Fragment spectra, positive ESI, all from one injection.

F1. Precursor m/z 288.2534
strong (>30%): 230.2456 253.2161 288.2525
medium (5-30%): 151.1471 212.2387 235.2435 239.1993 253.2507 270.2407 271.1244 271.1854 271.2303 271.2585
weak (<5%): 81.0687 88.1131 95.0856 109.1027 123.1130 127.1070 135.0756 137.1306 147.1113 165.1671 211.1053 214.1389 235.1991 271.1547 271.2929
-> Ion formula C16H34NO3+; adduct and structure open. tR 1.2 min.

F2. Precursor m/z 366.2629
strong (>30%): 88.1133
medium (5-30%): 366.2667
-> Best ion formula, uncertain: C21H36NO4+. This scan alone may not settle the call. tR 4.8 min.

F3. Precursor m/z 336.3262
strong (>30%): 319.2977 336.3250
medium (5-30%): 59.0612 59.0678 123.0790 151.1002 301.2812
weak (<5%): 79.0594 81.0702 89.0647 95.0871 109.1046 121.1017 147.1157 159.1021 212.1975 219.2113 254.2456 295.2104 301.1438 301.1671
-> Best ion formula, uncertain: C22H42NO+. (p = 0.80). tR 1.8 min.
Annotated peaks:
- 336.3250 C22H42NO+ (precursor)
- 319.2977 C22H39O+ (NH3 lost)
- 219.2113 C16H27+ (C6H15NO lost)
- 147.1157 C11H15+ (C11H27NO lost)
- 121.1017 C9H13+
- 81.0702 C6H9+

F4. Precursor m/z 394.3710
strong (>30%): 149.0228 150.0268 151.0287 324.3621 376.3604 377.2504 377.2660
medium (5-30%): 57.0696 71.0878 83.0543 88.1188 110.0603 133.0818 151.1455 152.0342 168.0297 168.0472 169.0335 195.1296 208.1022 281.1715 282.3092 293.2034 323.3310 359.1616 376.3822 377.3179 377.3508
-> Losses from the precursor: H2O to 376.3604. Small ions: 110.0603 C6H8NO+, 57.0696 C4H9+. tR 5.1 min.

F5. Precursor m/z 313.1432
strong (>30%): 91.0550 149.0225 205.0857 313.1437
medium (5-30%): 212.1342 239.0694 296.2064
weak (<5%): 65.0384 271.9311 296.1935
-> [M+H]+ of C19H20O4; probably Benzyl butyl phthalate, CCCCOC(=O)c1ccccc1C(=O)OCc1ccccc1 or a near isomer. (p = 0.71). tR 5.0 min.
Ranked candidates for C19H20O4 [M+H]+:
- 71% Benzyl butyl phthalate, CCCCOC(=O)c1ccccc1C(=O)OCc1ccccc1
- 29% other
Annotated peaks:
- 313.1437 C19H21O4+ (precursor)
- 239.0694 C15H11O3+ (C4H10O lost)
- 205.0857 C12H13O3+ (C7H8O lost)
- 149.0225 C8H5O3+ (C11H16O lost)
- 91.0550 C7H7+
- 65.0384 C5H5+

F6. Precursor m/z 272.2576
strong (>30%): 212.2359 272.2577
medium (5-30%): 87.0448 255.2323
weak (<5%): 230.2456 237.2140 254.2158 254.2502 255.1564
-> [M+H]+ of C16H33NO2; a weak lead is N-dodecyl-N-(2-hydroxyethyl)acetamide, CCCCCCCCCCCCN(CCO)C(C)=O or something close to it. This scan alone may not settle the call. (p = 0.58). tR 1.3 min.
Ranked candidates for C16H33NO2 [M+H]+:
- 58% N-dodecyl-N-(2-hydroxyethyl)acetamide, CCCCCCCCCCCCN(CCO)C(C)=O
- 42% other
Annotated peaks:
- 272.2577 C16H34NO2+ (precursor)
- 255.2323 C16H31O2+ (NH3 lost)
- 212.2359 C14H30N+ (C2H4O2 lost)
- 87.0448 C4H7O2+ (C12H27N lost)

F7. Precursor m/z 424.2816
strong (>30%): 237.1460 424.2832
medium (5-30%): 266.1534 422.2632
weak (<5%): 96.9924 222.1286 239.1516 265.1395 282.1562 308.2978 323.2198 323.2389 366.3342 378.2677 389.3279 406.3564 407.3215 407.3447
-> Best ion formula, uncertain: C27H38NO3+. This scan alone may not settle the call. tR 3.1 min.

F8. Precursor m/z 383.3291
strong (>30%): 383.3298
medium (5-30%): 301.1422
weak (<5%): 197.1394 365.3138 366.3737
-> Best ion formula, uncertain: C27H43O+. The call may need more than this one scan. tR 5.2 min.

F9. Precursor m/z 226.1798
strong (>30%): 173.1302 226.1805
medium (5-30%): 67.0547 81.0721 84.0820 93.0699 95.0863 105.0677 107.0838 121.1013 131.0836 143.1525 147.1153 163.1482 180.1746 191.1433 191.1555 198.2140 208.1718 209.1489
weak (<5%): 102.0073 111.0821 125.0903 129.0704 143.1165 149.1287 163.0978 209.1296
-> Ion formula C13H24NO2+; adduct and structure open. This scan alone may not settle the call. tR 3.1 min.

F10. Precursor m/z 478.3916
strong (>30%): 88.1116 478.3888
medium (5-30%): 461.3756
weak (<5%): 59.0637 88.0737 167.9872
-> Best ion formula, uncertain: C29H52NO4+. This scan alone may not settle the call. (p = 0.89). tR 2.8 min.
Annotated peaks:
- 478.3888 C29H52NO4+ (precursor)
- 88.1116 C5H14N+

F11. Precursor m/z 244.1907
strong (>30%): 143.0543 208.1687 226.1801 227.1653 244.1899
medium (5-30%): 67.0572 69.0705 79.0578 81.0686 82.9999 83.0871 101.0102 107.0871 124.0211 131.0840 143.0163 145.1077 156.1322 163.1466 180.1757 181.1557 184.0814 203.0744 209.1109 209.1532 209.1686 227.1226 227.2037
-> Ion formula C13H26NO3+; adduct and structure open. This scan alone may not settle the call. tR 3.1 min.

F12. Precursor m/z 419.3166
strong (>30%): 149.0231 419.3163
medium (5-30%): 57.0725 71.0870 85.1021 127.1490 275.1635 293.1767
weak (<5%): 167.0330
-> [M+H]+ of C26H42O4; probably Diisononyl phthalate, CC(C)CCCCCCOC(=O)c1ccccc1C(=O)OCCCCCCC(C)C or a near isomer. (p = 0.76). tR 4.7 min.
Ranked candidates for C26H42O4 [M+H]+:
- 76% Diisononyl phthalate, CC(C)CCCCCCOC(=O)c1ccccc1C(=O)OCCCCCCC(C)C
- 8% Bis(3,5,5-trimethylhexyl) phthalate, CC(CCOC(=O)c1ccccc1C(=O)OCCC(C)CC(C)(C)C)CC(C)(C)C
- 16% other
Annotated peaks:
- 419.3163 C26H43O4+ (precursor)
- 275.1635 C17H23O3+ (C9H20O lost)
- 167.0330 C8H7O4+
- 149.0231 C8H5O3+
- 127.1490 C9H19+
- 85.1021 C6H13+

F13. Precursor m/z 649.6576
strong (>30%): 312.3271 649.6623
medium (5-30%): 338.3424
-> [M+H]+ of C42H84N2O2; probably N-[1-(icosanoylamino)ethyl]icosanamide, CCCCCCCCCCCCCCCCCCCC(=O)NC(C)NC(=O)CCCCCCCCCCCCCCCCCCC or a near isomer. (p = 0.72). tR 4.7 min.
Ranked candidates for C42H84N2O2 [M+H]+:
- 72% N-[1-(icosanoylamino)ethyl]icosanamide, CCCCCCCCCCCCCCCCCCCC(=O)NC(C)NC(=O)CCCCCCCCCCCCCCCCCCC
- 28% other
Annotated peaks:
- 649.6623 C42H85N2O2+ (precursor)
- 338.3424 C22H44NO+
- 312.3271 C20H42NO+

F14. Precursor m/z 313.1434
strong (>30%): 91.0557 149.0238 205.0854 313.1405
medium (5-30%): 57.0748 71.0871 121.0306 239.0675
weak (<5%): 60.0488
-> [M+H]+ of C19H20O4; probably Benzyl butyl phthalate, CCCCOC(=O)c1ccccc1C(=O)OCc1ccccc1 or a near isomer. Class: Benzene and substituted derivatives. This scan alone may not settle the call. (p = 0.80). tR 4.8 min.
Ranked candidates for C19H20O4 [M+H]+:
- 80% Benzyl butyl phthalate, CCCCOC(=O)c1ccccc1C(=O)OCc1ccccc1
- 20% other
Annotated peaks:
- 313.1405 C19H21O4+ (precursor)
- 205.0854 C12H13O3+ (C7H8O lost)
- 149.0238 C8H5O3+ (C11H16O lost)

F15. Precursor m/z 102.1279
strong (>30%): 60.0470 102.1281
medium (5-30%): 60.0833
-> Best ion formula, uncertain: C6H16N+. tR 2.6 min.

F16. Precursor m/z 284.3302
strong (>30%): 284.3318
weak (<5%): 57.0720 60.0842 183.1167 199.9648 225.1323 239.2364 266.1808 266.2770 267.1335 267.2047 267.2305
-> Best ion formula, uncertain: C19H42N+. tR 2.1 min.

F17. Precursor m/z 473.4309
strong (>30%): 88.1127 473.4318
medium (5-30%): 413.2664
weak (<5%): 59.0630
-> Tentative formulas, best first: C27H57N2O4+, score 0.43. Small ions: 88.1127 C5H14N+. tR 3.1 min.

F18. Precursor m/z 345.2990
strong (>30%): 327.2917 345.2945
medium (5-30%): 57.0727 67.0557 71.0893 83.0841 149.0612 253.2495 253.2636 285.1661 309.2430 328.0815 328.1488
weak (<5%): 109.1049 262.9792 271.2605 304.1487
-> Ion formula C20H41O4+; adduct and structure open. This scan alone may not settle the call. tR 3.3 min.

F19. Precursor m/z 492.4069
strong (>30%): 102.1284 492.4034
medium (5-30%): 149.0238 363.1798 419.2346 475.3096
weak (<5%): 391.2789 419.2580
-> Best ion formula, uncertain: C30H54NO4+. This scan alone may not settle the call. (p = 0.69). tR 3.7 min.
Annotated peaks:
- 492.4034 C30H54NO4+ (precursor)
- 149.0238 C8H5O3+
- 102.1284 C6H16N+

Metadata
Species: Mus musculus
Time: 24 weeks of age
Treatment: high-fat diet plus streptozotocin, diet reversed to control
Strain: C57BL/6
Material: dorsal root ganglia
Data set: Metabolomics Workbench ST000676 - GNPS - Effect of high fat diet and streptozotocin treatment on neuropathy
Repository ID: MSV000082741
